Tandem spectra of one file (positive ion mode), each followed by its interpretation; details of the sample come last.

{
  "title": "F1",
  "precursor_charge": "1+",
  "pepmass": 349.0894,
  "peakList": {"349.0898": [100.0, "C15H18NaO8+ (precursor)"], "284.7593": 1.5, "222.7600": 1.1, "211.0772": 1.1, "202.0047": 1.0, "187.0856": 1.4, "187.0368": [7.6, "C9H8NaO3+"], "185.0816": [1.2, "C9H13O4+"], "185.0424": [3.5, "C6H10NaO5+"], "140.0434": 1.0, "116.9200": 0.9, "104.0341": 1.1}
}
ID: Tentatively O=C(O)C=Cc1ccccc1OC1OC(CO)C(O)C(O)C1O or a related isomer (C15H18O8, [M+Na]+). (p = 0.53). Observed at 4.0 min. CE 60.
Ranked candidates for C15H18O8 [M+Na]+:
  O=C(O)C=Cc1ccccc1OC1OC(CO)C(O)C(O)C1O 0.33
  Coumaroyl Hexoside, O=C(C=Cc1ccc(O)cc1)OC1OC(CO)C(O)C(O)C1O 0.04
  none of these 0.63

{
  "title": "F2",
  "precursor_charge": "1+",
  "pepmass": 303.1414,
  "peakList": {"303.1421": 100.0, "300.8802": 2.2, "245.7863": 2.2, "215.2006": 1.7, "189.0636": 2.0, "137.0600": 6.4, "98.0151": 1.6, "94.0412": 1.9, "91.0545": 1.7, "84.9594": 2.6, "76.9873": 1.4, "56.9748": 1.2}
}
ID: Fragments with one fitting formula: 137.0600 C8H9O2+, 91.0545 C7H7+. Commonly read as 91.0545 (benzyl or tropylium), though other structures fit. Observed at 3.8 min. CE 60.

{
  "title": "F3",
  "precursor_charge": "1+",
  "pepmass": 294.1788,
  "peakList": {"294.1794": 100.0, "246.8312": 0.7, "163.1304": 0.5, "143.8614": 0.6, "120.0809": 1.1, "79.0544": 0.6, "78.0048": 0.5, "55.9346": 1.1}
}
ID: The ion is C13H25N3NaO3+. Another ion of the same compound would help confirm this. Observed at 3.7 min. CE 60.

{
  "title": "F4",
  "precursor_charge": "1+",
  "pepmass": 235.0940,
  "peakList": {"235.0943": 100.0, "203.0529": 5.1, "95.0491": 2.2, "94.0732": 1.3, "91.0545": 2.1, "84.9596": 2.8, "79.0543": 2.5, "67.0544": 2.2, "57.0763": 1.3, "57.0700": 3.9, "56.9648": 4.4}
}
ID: Ion C11H16NaO4+, likely [M+Na]+ of C11H16O4; structure open. Observed at 3.9 min. CE 60.

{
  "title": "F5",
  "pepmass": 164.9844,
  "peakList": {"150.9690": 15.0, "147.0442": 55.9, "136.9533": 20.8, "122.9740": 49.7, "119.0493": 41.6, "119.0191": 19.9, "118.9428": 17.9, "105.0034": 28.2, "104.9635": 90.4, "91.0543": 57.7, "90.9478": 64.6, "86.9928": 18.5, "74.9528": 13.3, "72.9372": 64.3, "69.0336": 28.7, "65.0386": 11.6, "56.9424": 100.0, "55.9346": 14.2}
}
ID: Mass differences fit C2H2O to 122.9740, C2H4O2 to 104.9635. Fragments with one fitting formula: 69.0336 C4H5O+. The spectrum may be mixed. Observed at 4.0 min. CE 60.

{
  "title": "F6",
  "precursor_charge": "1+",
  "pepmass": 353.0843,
  "peakList": {"353.0847": [100.0, "C14H18NaO9+ (precursor)"], "244.9996": 1.1, "191.0319": [13.0, "C8H8NaO4+"], "185.0424": [18.1, "C6H10NaO5+"], "129.0216": 1.2, "69.0336": [1.2, "C4H5O+"]}
}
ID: Ion formula probably C14H18NaO9+. (p = 0.88). Observed at 3.7 min. CE 60.
Ranked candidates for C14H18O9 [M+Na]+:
  2-Hydroxy-3-methoxybenzoic acid glucose ester, COc1cccc(C(=O)OC2OC(CO)C(O)C(O)C2O)c1O 0.27
  O=C(O)c1c(O)cccc1COC1OC(CO)C(O)C(O)C1O 0.04
  Cc1c(O)cc(C(=O)OC2OC(CO)C(O)C(O)C2O)cc1O 0.04
  none of these 0.65

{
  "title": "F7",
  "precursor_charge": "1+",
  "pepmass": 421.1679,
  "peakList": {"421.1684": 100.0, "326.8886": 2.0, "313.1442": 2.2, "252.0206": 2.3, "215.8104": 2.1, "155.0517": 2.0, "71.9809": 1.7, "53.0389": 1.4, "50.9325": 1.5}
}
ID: Ion formula probably C16H30NaO11+. A better scan would help confirm this. Observed at 3.7 min. CE 60.

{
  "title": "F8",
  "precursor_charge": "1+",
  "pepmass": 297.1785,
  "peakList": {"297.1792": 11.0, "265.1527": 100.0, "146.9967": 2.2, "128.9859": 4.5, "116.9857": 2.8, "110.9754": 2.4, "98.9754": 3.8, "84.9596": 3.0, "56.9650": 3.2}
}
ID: Mass differences fit CH4O to 265.1527. Candidate ion formulas, none certain: C13H26N2NaO4+ (score 0.13, explains 41%). Observed at 3.7 min. CE 60.

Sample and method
Source: Cormus domestica
MS platform: Thermo Q Exactive Orbitrap
Method: positive mode, data-dependent top5 MS2
Material: fruit
Extract: ethanol:water 4:1
Time: T3 (ripening stage 3)
This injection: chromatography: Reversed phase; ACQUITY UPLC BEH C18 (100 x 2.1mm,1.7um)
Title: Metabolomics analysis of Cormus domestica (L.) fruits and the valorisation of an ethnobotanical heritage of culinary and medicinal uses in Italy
